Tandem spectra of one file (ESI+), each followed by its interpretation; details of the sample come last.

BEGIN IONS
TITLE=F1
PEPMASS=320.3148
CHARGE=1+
89.059 999
57.070 384 C4H9+
71.085 292 C5H11+
85.101 191 C6H13+
151.096 178
133.085 133
90.063 96
107.070 60 C4H11O3+
171.137 56 C10H19O2+ loss of C8H23NO
59.049 55 C3H7O+
72.089 42
58.073 40
201.864 32
86.104 29
END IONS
Tentative composition C18H42NO3+. Retention time: 251 s.
Ranked candidates for C18H38O3 [M+NH4]+: 2-(2-tetradecoxyethoxy)ethanol, CCCCCCCCCCCCCCOCCOCCO 0.23; not listed 0.77

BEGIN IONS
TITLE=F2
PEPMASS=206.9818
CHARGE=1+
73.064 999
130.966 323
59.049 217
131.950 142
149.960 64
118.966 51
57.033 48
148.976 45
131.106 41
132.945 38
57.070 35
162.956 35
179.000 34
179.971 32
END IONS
Precursor loses C2H5NO2 to 131.950. No confident formula. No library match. Retention time: 252 s.

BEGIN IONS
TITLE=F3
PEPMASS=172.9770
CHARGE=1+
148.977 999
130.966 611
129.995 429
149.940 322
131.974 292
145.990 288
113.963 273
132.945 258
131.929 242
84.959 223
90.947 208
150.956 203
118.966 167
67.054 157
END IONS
Probably not a sample metabolite as such: iron adduct ion, FeC5H6N2Na+. Retention time: 249 s.

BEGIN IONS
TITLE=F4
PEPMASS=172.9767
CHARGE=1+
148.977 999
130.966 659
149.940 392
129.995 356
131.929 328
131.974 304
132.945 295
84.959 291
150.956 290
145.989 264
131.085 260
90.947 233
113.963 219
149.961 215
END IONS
Probably not a sample metabolite as such: iron adduct ion, FeC5H6N2Na+. Retention time: 251 s.

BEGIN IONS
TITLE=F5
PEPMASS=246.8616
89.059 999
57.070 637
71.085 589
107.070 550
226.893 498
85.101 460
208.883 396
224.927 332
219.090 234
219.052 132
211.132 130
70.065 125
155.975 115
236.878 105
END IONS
No confident formula. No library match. Retention time: 249 s.

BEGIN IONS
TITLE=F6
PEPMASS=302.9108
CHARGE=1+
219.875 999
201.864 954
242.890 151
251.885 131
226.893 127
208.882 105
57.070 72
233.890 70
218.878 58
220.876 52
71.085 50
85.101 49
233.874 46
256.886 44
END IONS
Reads as inorganic or metal-containing ion. Retention time: 250 s.

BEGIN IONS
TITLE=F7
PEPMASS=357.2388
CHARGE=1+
57.070 999 C4H9+
69.070 979 C5H9+
109.101 970 C8H13+
71.085 947 C5H11+
89.059 826
59.049 784 C3H7O+
87.044 611 C4H7O2+
119.085 596 C9H11+
95.049 593 C6H7O+
133.086 582
81.070 580 C6H9+
256.111 512
73.028 502 C3H5O2+
107.085 489 C8H11+
END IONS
Tentatively Triethylene Glycol Monododecyl Ether, CCCCCCCCCCCCOCCOCCOCCO or a related isomer (C18H38O4, [M+K]+). This ion alone may not settle the call. Retention time: 252 s.

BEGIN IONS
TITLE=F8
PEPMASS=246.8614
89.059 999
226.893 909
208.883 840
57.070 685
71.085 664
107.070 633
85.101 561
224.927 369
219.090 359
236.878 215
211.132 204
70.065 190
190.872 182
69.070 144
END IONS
No confident formula. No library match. Retention time: 248 s.

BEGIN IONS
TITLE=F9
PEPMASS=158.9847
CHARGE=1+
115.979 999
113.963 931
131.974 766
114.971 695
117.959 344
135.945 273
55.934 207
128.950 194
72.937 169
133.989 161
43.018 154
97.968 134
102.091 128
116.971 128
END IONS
Probably not a sample metabolite as such: iron adduct ion, FeC3H7N2O2+. Retention time: 249 s.

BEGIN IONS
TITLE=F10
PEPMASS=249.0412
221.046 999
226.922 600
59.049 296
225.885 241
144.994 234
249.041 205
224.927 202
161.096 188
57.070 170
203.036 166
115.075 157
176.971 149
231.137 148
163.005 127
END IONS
Precursor loses CO to 221.046, CH2O2 to 203.036. Fragments with one fitting formula: 115.075 C6H11O2+, 59.049 C3H7O+, 57.070 C4H9+. No confident formula. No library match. Retention time: 250 s.

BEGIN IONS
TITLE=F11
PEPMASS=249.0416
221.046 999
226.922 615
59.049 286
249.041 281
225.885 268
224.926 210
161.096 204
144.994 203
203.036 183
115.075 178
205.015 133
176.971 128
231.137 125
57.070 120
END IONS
Precursor loses CO to 221.046, CH2O2 to 203.036. Fragments with one fitting formula: 115.075 C6H11O2+, 59.049 C3H7O+, 57.070 C4H9+. No confident formula. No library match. Retention time: 249 s.

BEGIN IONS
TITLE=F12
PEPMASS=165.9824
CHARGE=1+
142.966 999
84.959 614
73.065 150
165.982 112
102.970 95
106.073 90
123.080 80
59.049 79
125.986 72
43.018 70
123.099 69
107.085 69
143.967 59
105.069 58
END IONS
No confident formula. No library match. Retention time: 249 s.

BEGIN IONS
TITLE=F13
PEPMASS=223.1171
73.028 999 C3H5O2+ loss of C6H14O4
89.059 621 C4H9O2+ loss of C5H10O4
73.065 437 C4H9O+ loss of C5H10O5
200.972 278
147.981 202
133.086 185 C6H13O3+ loss of C3H6O3
59.049 178 C3H7O+ loss of C6H12O5
156.982 164
155.974 148
177.956 110
57.070 83 C4H9+ loss of C5H10O6
207.031 79
149.023 75
131.106 74 C7H15O2+ loss of C2H4O4
END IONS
[M+H]+ of C9H18O6; best candidate, uncertain: 2-[2-[2-(2-hydroxyethoxy)ethoxy]ethoxy]ethyl formate, O=COCCOCCOCCOCCO. Retention time: 249 s.
Ranked candidates for C9H18O6 [M+H]+: 2-[2-[2-(2-hydroxyethoxy)ethoxy]ethoxy]ethyl formate, O=COCCOCCOCCOCCO 0.50; not listed 0.50

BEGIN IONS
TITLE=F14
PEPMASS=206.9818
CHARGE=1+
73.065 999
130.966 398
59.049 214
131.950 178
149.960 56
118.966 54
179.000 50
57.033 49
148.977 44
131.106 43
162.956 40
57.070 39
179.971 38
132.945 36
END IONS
Precursor loses C2H5NO2 to 131.950. No confident formula. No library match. Retention time: 250 s.

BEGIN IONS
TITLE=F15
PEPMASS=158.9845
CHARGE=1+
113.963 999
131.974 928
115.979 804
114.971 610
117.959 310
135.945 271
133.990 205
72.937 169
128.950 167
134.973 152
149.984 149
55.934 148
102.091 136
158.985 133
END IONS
Reads as inorganic or metal-containing ion. Retention time: 248 s.

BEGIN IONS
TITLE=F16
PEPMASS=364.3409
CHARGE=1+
89.059 999
57.070 356 C4H9+
151.096 322 C6H15O4+
71.085 261 C5H11+
133.086 221
87.044 220 C4H7O2+
74.096 197
85.101 185 C6H13+
318.791 131
59.049 92 C3H7O+
90.063 82
308.807 79
176.230 54
122.159 54
END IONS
Tentatively 2-[2-(2-tetradecoxyethoxy)ethoxy]ethanol, CCCCCCCCCCCCCCOCCOCCOCCO or a related isomer (C20H42O4, [M+NH4]+). Retention time: 250 s.
Ranked candidates for C20H42O4 [M+NH4]+: 2-[2-(2-tetradecoxyethoxy)ethoxy]ethanol, CCCCCCCCCCCCCCOCCOCCOCCO 0.44; not listed 0.56

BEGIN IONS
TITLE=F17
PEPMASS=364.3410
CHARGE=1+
89.059 999
57.070 390 C4H9+
133.085 336
71.085 317 C5H11+
151.096 306 C6H15O4+
87.044 251 C4H7O2+
85.101 230 C6H13+
74.096 150
59.049 130 C3H7O+
318.791 86
336.802 73
195.122 71
107.070 68 C4H11O3+
90.063 65
END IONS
Tentatively 2-[2-(2-tetradecoxyethoxy)ethoxy]ethanol, CCCCCCCCCCCCCCOCCOCCOCCO or a related isomer (C20H42O4, [M+NH4]+). Likely class: Organooxygen compounds. Retention time: 251 s.
Ranked candidates for C20H42O4 [M+NH4]+: 2-[2-(2-tetradecoxyethoxy)ethoxy]ethanol, CCCCCCCCCCCCCCOCCOCCOCCO 0.36; not listed 0.64

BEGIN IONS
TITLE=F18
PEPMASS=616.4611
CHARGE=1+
89.059 999 C4H9O2+
133.085 556 C6H13O3+
117.090 427 C6H13O2+
87.044 320 C4H7O2+
73.028 310 C3H5O2+
177.111 169 C8H17O4+
102.067 146
87.062 119
101.059 115 C5H9O2+
103.075 115 C5H11O2+
124.080 111
80.054 106
175.132 98 C9H19O3+
115.075 91 C6H11O2+
END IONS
Likely formula C30H62O11 ([M+NH4]+, ion C30H66NO11+). Retention time: 252 s.

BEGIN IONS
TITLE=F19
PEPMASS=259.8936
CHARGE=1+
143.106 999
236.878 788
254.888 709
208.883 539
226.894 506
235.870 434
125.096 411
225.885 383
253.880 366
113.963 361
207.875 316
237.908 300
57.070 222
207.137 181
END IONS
Fragments with one fitting formula: 57.070 C4H9+. No confident formula. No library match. Retention time: 248 s.

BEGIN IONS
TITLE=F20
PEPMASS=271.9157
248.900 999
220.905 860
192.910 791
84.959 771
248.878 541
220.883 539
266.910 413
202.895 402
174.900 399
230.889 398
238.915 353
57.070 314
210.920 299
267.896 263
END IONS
Reads as inorganic or metal-containing ion. A better scan would help confirm this. Retention time: 252 s.

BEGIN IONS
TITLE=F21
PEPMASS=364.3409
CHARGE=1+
89.059 999
57.070 354 C4H9+
133.085 348
71.085 312 C5H11+
151.096 304 C6H15O4+
87.044 262 C4H7O2+
85.101 222 C6H13+
59.049 135 C3H7O+
74.096 82
90.063 79
195.122 79
107.070 64 C4H11O3+
171.137 56 C10H19O2+ loss of C10H27NO2
336.802 56
END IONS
Tentatively 2-[2-(2-tetradecoxyethoxy)ethoxy]ethanol, CCCCCCCCCCCCCCOCCOCCOCCO or a related isomer (C20H42O4, [M+NH4]+). Likely class: Organooxygen compounds. Retention time: 252 s.
Ranked candidates for C20H42O4 [M+NH4]+: 2-[2-(2-tetradecoxyethoxy)ethoxy]ethanol, CCCCCCCCCCCCCCOCCOCCOCCO 0.36; not listed 0.64

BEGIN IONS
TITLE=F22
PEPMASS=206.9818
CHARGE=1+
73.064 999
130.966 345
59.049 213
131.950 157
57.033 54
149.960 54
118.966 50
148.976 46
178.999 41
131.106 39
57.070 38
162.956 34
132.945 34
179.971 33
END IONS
Precursor loses C2H5NO2 to 131.950. No confident formula. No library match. Retention time: 251 s.

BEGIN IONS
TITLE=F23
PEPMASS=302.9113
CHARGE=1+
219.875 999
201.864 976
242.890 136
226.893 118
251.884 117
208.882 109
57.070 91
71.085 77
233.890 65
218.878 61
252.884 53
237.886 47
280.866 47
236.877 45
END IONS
Reads as inorganic or metal-containing ion. Retention time: 251 s.

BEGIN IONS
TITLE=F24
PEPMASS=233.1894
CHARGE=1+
233.189 999 C16H25O+ precursor
215.142 110
217.106 91
145.101 73 C11H13+ loss of C5H12O
205.074 64
194.940 51
175.111 46 C12H15O+ loss of C4H10
159.079 45
191.143 44 C13H19O+ loss of C3H6
57.070 44 C4H9+ loss of C12H16O
173.095 42
59.049 41 C3H7O+ loss of C13H18
187.148 41 C14H19+ loss of C2H6O
71.049 40 C4H7O+ loss of C12H18
END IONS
Tentative composition C16H25O+. The call may need more than this one scan. Retention time: 252 s.

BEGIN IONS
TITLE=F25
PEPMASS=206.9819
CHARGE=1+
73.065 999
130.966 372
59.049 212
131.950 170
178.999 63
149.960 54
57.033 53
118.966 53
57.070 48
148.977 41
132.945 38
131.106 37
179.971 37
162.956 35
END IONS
Precursor loses C2H5NO2 to 131.950. No confident formula. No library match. Retention time: 249 s.

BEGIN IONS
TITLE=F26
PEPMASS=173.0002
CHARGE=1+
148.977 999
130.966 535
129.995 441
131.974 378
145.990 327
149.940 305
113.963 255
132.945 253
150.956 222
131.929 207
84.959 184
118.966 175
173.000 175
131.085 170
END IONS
Probably not a sample metabolite as such: iron adduct ion, FeC4H9N2O2+. Retention time: 248 s.

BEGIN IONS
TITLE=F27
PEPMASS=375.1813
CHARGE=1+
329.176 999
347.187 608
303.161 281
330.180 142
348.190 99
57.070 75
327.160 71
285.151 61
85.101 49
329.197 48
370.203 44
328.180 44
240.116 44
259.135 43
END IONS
Precursor loses CO to 347.187, CH2O2 to 329.176. Fragments with one fitting formula: 57.070 C4H9+. Ranked ion formulas (unconfirmed): C20H28N2O3P+ 0.45. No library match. Retention time: 248 s.

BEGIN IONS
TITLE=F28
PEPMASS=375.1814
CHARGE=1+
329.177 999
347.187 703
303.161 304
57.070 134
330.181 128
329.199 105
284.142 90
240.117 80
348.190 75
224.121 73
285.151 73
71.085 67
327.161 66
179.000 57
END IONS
Precursor loses CO to 347.187, CH2O2 to 329.177. Fragments with one fitting formula: 71.085 C5H11+, 57.070 C4H9+. No confident formula. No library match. Retention time: 251 s.

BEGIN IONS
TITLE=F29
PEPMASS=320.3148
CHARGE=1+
89.059 999
57.070 385 C4H9+
71.085 310 C5H11+
85.101 188 C6H13+
151.096 165
133.085 125
90.063 97
59.049 52 C3H7O+
107.070 51 C4H11O3+
171.137 49 C10H19O2+ loss of C8H23NO
58.073 37
72.089 30
152.099 28
219.874 26
END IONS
Tentative composition C18H42NO3+. Retention time: 252 s.
Ranked candidates for C18H38O3 [M+NH4]+: 2-(2-tetradecoxyethoxy)ethanol, CCCCCCCCCCCCCCOCCOCCO 0.23; not listed 0.77

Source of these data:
Organism: Archangium primigenium
Mass spectrometer: Orbitrap Fusion
Method: Orbitrap Fusion
Dataset: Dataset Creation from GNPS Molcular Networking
